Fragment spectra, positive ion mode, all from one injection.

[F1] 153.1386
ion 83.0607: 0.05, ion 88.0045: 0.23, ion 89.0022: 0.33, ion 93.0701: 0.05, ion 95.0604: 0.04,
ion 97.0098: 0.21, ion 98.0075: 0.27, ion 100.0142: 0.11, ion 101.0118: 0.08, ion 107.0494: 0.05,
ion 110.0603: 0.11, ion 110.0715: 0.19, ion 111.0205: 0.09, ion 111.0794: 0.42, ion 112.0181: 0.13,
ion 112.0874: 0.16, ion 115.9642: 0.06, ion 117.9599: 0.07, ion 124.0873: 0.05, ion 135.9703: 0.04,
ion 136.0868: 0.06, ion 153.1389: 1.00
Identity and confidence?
Composition C9H17N2+; not identified further. This ion alone may not settle the call. Some main peaks are unassigned, so the spectrum may be mixed. Retention 373 s.

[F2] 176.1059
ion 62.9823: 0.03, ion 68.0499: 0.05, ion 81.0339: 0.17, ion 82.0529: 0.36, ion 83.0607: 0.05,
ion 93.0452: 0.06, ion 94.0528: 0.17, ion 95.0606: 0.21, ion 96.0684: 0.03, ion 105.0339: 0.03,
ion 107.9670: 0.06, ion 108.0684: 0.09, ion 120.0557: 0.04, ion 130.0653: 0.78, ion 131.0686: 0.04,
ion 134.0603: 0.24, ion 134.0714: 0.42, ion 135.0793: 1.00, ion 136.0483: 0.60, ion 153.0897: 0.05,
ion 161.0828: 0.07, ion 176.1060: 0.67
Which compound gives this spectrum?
Ion formula probably C9H15NNaO+. This ion alone may not settle the call. Retention 374 s.

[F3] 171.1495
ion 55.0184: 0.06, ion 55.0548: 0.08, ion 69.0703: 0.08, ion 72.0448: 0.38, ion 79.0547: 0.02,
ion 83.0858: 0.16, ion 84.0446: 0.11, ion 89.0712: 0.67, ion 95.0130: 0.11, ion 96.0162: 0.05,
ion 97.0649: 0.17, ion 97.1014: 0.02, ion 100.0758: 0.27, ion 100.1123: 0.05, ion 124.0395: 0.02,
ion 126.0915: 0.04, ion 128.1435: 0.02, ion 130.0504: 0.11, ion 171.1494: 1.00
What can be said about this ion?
[M+H]+ of C9H18N2O; a weak lead is 3-Cyclohexyl-1,1-dimethylurea, CN(C)C(=O)NC1CCCCC1 or something close to it. Retention 374 s.
Possible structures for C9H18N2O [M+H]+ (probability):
- 3-Cyclohexyl-1,1-dimethylurea, CN(C)C(=O)NC1CCCCC1 (45%)
- not listed (55%)
Peak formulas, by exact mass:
- 55.0184 = C3H3O+
- 55.0548 = C4H7+
- 69.0703 = C5H9+
- 72.0448 = C3H6NO+ loss of C6H13N
- 83.0858 = C6H11+ loss of C3H8N2O
- 84.0446 = C4H6NO+ loss of C5H13N
- 89.0712 = C3H9N2O+ loss of C6H10
- 97.0649 = C6H9O+ loss of C3H10N2
- 100.0758 = C5H10NO+ loss of C4H9N
- 100.1123 = C6H14N+ loss of C3H5NO
- 126.0915 = C7H12NO+ loss of C2H7N
- 171.1494 = C9H19N2O+ (precursor)

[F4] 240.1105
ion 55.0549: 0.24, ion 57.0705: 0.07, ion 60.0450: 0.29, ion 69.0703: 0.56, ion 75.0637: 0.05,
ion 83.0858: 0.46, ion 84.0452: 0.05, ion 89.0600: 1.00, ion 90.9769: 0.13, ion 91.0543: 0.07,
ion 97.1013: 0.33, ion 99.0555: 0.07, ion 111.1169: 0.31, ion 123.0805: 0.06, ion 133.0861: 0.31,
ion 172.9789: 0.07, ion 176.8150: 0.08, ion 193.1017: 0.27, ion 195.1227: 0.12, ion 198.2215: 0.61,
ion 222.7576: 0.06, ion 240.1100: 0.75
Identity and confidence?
Composition C12H15N3NaO+; not identified further. This ion alone may not settle the call. Retention 375 s.

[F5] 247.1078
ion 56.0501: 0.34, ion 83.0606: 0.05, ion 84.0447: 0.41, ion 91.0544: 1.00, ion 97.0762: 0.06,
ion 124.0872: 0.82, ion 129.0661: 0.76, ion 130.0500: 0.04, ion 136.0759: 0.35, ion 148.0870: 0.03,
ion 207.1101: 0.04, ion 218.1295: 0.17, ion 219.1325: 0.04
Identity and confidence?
Likely Antineoplaston A10, O=C1CCC(NC(=O)Cc2ccccc2)C(=O)N1 (C13H14N2O3, [M+H]+). Retention 377 s.
Possible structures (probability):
- Antineoplaston A10, O=C1CCC(NC(=O)Cc2ccccc2)C(=O)N1 as [M+H]+ (79%)
- Phenylacetylglutamine, NC(=O)CCC(NC(=O)Cc1ccccc1)C(=O)O as [M+H-H2O]+ (14%)
- not listed (7%)
Peak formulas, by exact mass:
- 56.0501 = C3H6N+
- 83.0606 = C4H7N2+
- 84.0447 = C4H6NO+
- 91.0544 = C7H7+ benzyl/tropylium
- 97.0762 = C5H9N2+
- 129.0661 = C5H9N2O2+ (piece *NC1CCC(=O)NC1=O)
- 136.0759 = C8H10NO+ (piece *NC(=O)Cc1ccccc1)

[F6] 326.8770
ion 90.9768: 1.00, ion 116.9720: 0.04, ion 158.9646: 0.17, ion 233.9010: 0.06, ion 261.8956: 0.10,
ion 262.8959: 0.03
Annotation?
Reads as inorganic or metal-containing ion. Retention 378 s.

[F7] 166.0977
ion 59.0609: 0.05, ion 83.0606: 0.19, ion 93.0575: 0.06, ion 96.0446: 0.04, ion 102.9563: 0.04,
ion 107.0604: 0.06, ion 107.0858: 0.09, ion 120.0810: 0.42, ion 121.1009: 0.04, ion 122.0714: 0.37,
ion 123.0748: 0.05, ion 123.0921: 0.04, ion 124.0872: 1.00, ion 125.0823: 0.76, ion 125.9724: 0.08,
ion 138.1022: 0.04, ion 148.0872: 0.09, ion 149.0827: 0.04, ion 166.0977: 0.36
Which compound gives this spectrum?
Likely formula C8H11N3O ([M+H]+, ion C8H12N3O+). Retention 379 s.
Possible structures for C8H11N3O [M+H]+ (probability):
- N-[(2-methylpyrimidin-4-yl)methyl]acetamide, CC(=O)NCc1ccnc(C)n1 (5%)
- CC(=O)Cc1cnc(C)nc1N (in silico) (5%)
- Cc1ncc(CCC=O)c(N)n1 (in silico) (3%)
- not listed (87%)
Peak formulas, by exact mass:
- 59.0609 = C2H7N2+
- 83.0606 = C4H7N2+ loss of C4H5NO
- 96.0446 = C5H6NO+ loss of C3H6N2
- 107.0604 = C6H7N2+ loss of C2H5NO
- 122.0714 = C6H8N3+ loss of C2H4O
- 124.0872 = C6H10N3+ loss of C2H2O
- 148.0872 = C8H10N3+ loss of H2O
- 166.0977 = C8H12N3O+ (precursor)

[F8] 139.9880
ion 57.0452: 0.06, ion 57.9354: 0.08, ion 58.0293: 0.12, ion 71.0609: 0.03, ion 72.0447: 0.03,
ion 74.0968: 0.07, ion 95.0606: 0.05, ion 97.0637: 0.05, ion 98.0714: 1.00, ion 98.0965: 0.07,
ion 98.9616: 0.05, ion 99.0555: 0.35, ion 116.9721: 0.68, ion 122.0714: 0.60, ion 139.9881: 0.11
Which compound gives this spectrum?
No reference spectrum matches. Formula: undetermined. Retention 379 s.

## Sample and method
Organism or sample type: Homo sapiens
Instrument: Q Exactive
Sample metadata: extract: methanol; method: C18 positive ESI, Q Exactive; clinical group: healthy; material: urine
Data set: Amerindians UrbanizationGradient
Tags: feces, urine, skin, urban
